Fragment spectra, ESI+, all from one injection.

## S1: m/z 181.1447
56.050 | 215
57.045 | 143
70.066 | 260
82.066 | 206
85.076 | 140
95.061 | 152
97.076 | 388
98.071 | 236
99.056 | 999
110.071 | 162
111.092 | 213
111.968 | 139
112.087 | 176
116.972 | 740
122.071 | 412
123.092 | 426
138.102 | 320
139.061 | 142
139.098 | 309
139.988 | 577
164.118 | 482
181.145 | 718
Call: Ion formula probably C9H17N4+. Confidence 0.68. RT 656 s.
Annotated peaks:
  56.050: C3H6N+
  57.045: C2H5N2+
  70.066: C4H8N+
  82.066: C5H8N+
  85.076: C4H9N2+
  95.061: C5H7N2+
  97.076: C5H9N2+
  98.071: C4H8N3+
  110.071: C5H8N3+
  111.092: C6H11N2+
  112.087: C5H10N3+
  122.071: C6H8N3+
  123.092: C7H11N2+
  138.102: C7H12N3+
  139.098: C6H11N4+
  164.118: C9H14N3+
  181.145: C9H17N4+ (precursor)

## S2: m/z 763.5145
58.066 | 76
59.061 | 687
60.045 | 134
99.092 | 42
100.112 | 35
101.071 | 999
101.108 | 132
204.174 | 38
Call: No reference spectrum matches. No confident formula. Fragments with one fitting formula: 101.108 C5H13N2+, 101.071 C4H9N2O+, 60.045 C2H6NO+, 59.061 C2H7N2+, 58.066 C3H8N+. RT 659 s.

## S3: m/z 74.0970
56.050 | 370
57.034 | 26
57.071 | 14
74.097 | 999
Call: Ion formula probably C4H12N+. RT 660 s.

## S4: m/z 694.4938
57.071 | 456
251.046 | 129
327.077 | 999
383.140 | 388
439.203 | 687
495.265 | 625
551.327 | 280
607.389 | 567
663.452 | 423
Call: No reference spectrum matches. No confident formula. Losses from the precursor: CH5N to 663.452. Fragments with one fitting formula: 57.071 C4H9+. RT 660 s.

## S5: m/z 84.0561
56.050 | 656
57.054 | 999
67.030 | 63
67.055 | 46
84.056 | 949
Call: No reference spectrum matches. No confident formula. Fragments with one fitting formula: 67.030 C3H3N2+, 56.050 C3H6N+. RT 661 s.

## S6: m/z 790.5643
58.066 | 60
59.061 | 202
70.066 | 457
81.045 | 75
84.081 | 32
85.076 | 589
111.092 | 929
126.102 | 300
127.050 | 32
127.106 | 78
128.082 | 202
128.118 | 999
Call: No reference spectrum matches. No confident formula. Fragments with one fitting formula: 111.092 C6H11N2+, 85.076 C4H9N2+, 81.045 C4H5N2+, 70.066 C4H8N+, 59.061 C2H7N2+, 58.066 C3H8N+. RT 662 s.

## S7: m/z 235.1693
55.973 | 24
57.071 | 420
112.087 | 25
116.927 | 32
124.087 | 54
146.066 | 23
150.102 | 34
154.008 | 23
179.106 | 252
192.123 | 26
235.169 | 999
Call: [M+H]+ of C15H22O2, probably 3,5-Ditert-butyl-4-hydroxybenzaldehyde, CC(C)(C)c1cc(C=O)cc(C(C)(C)C)c1O. Confidence 0.74. RT 663 s.
Ranked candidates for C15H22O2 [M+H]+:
  74% 3,5-Ditert-butyl-4-hydroxybenzaldehyde, CC(C)(C)c1cc(C=O)cc(C(C)(C)C)c1O
  8% 3,5-Di-tert-butylsalicylaldehyde, CC(C)(C)c1cc(C=O)c(O)c(C(C)(C)C)c1
  18% something else
Annotated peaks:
  57.071: C4H9+ (*C(C)(C)C)
  179.106: C11H15O2+ (*c1cc(C=O)cc(C(C)(C)C)c1O)
  235.169: C15H23O2+ (precursor)

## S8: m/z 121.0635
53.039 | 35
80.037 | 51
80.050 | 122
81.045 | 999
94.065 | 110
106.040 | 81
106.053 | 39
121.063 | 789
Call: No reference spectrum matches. No confident formula. Fragments with one fitting formula: 81.045 C4H5N2+, 80.050 C5H6N+. RT 664 s.

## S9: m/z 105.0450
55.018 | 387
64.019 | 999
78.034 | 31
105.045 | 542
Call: Ion formula probably C6H5N2+. A better scan would help confirm this. Confidence 0.89. RT 665 s.
Annotated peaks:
  64.019: C4H2N+
  105.045: C6H5N2+ (precursor)

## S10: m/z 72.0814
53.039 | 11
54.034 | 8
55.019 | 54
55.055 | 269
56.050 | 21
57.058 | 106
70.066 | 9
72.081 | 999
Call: Ion C4H10N+, likely [M+H]+ of C4H9N; structure open. Confidence 0.90. RT 666 s.
Ranked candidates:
  24% Pyrrolidine, C1CCNC1 as [M+H]+
  5% 1-amino-2-methylpropan-2-ol, CC(C)(O)CN as [M+H-H2O]+
  71% something else
Annotated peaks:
  55.055: C4H7+
  56.050: C3H6N+
  72.081: C4H10N+ (precursor)

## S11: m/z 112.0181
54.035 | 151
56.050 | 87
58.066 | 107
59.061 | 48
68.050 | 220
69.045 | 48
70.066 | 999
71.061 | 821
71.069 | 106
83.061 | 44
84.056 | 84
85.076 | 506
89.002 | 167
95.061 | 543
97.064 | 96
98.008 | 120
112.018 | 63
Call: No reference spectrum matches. No confident formula. RT 666 s.

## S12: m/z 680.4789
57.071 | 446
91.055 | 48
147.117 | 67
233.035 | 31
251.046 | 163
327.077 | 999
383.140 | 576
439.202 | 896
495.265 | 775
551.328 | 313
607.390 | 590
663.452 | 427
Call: [M+NH4]+ of C42H63O4P, probably Tris(2,4-di-tert-butylphenyl)phosphate, CC(C)(C)c1ccc(OP(=O)(Oc2ccc(C(C)(C)C)cc2C(C)(C)C)Oc2ccc(C(C)(C)C)cc2C(C)(C)C)c(C(C)(C)C)c1. Confidence 0.71. RT 666 s.
Ranked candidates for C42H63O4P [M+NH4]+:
  71% Tris(2,4-di-tert-butylphenyl)phosphate, CC(C)(C)c1ccc(OP(=O)(Oc2ccc(C(C)(C)C)cc2C(C)(C)C)Oc2ccc(C(C)(C)C)cc2C(C)(C)C)c(C(C)(C)C)c1
  29% something else
Annotated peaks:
  57.071: C4H9+ (*C(C)(C)C)
  91.055: C7H7+
  147.117: C11H15+
  251.046: C12H12O4P+
  327.077: C18H16O4P+
  383.140: C22H24O4P+
  439.202: C26H32O4P+
  495.265: C30H40O4P+
  551.328: C34H48O4P+
  607.390: C38H56O4P+
  663.452: C42H64O4P+

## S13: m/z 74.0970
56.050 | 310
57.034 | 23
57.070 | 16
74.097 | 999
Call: Ion formula probably C4H12N+. Possibly formed in the source. RT 670 s.

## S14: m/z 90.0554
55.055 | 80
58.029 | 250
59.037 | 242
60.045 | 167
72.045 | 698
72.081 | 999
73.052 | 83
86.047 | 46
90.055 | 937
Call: Ion formula probably C3H8NO2+. Confidence 0.80. RT 670 s.
Ranked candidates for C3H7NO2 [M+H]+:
  12% Lactamide, CC(O)C(N)=O
  88% something else
Annotated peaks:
  58.029: C2H4NO+
  60.045: C2H6NO+
  72.045: C3H6NO+
  90.055: C3H8NO2+ (precursor)

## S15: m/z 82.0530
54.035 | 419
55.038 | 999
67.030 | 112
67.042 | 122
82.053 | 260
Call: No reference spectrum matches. No confident formula. Fragments with one fitting formula: 67.030 C3H3N2+, 54.035 C3H4N+. RT 671 s.

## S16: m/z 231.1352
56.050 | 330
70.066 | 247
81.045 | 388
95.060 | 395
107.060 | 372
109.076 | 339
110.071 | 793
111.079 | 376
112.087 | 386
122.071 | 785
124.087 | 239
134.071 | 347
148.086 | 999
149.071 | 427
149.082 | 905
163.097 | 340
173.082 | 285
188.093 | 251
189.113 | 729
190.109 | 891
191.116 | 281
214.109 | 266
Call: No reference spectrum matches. Ranked ion formulas (unconfirmed): C11H15N6+ (score 0.67, explains 100%). Assuming C11H15N6+: fragments: 214.109 C11H12N5+, 190.109 C9H12N5+, 189.113 C10H13N4+, 188.093 C9H10N5+, 173.082 C9H9N4+, 163.097 C8H11N4+, 149.082 C7H9N4+, 148.086 C8H10N3+, 134.071 C7H8N3+, 124.087 C6H10N3+, 122.071 C6H8N3+, 112.087 C5H10N3+, 110.071 C5H8N3+, 109.076 C6H9N2+, 107.060 C6H7N2+, 95.060 C5H7N2+, 81.045 C4H5N2+, 70.066 C4H8N+, 56.050 C3H6N+. Losses from the precursor: NH3 to 214.109. RT 673 s.

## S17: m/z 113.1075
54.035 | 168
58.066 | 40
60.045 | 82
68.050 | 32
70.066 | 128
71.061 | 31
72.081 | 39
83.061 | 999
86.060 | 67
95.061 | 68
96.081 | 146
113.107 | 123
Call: Ion C6H13N2+, likely [M+H]+ of C6H12N2; structure open. Confidence 0.86. RT 673 s.
Annotated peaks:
  54.035: C3H4N+
  58.066: C3H8N+
  70.066: C4H8N+
  83.061: C4H7N2+
  96.081: C6H10N+
  113.107: C6H13N2+ (precursor)

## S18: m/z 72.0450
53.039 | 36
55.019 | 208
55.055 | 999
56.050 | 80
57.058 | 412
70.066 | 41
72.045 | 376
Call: The ion is C3H6NO+. Possibly formed in the source. RT 674 s.

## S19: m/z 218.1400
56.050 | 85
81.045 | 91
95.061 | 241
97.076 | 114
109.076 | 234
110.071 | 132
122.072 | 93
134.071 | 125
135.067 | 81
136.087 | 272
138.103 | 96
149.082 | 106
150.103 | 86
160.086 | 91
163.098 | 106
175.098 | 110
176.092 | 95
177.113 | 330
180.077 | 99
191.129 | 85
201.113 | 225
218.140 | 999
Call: The ion is C11H16N5+. A better scan would help confirm this. Confidence 0.93. RT 674 s.
Annotated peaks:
  56.050: C3H6N+
  81.045: C4H5N2+
  95.061: C5H7N2+
  97.076: C5H9N2+
  109.076: C6H9N2+
  110.071: C5H8N3+
  122.072: C6H8N3+
  134.071: C7H8N3+
  135.067: C6H7N4+
  136.087: C7H10N3+
  138.103: C7H12N3+
  149.082: C7H9N4+
  150.103: C8H12N3+
  160.086: C9H10N3+
  163.098: C8H11N4+
  175.098: C9H11N4+
  176.092: C8H10N5+
  191.129: C10H15N4+
  201.113: C11H13N4+
  218.140: C11H16N5+ (precursor)

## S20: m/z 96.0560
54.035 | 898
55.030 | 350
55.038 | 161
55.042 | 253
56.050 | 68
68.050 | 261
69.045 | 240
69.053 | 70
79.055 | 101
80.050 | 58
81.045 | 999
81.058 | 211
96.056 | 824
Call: Ion formula probably C4H6N3+. Confidence 0.70. RT 675 s.
Ranked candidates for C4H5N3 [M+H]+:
  14% 2-aminopyrimidine, Nc1ncccn1
  86% something else
Annotated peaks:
  54.035: C3H4N+
  55.030: C2H3N2+
  56.050: C3H6N+
  69.045: C3H5N2+
  96.056: C4H6N3+ (precursor)

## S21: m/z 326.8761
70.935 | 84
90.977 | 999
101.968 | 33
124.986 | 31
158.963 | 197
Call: Likely salt cluster ion: C2H4O4Cl2F3Na3K+. Confidence 0.94. RT 676 s.

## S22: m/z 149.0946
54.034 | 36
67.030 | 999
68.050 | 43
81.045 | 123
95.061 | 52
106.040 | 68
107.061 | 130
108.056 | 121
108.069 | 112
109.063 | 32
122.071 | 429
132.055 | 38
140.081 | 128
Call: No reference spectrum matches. No confident formula. Fragments with one fitting formula: 95.061 C5H7N2+, 81.045 C4H5N2+. RT 676 s.

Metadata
Acquired on: Q Exactive Plus
Study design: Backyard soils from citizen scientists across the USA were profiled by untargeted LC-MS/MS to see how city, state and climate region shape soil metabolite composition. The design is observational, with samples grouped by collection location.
State: NC
Setting: city: Rural Hall
Extract: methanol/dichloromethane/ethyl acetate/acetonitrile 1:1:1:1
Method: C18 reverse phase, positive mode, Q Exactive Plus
Material: backyard soil
Project: Universtiy of Oklahoma USA soils 2019
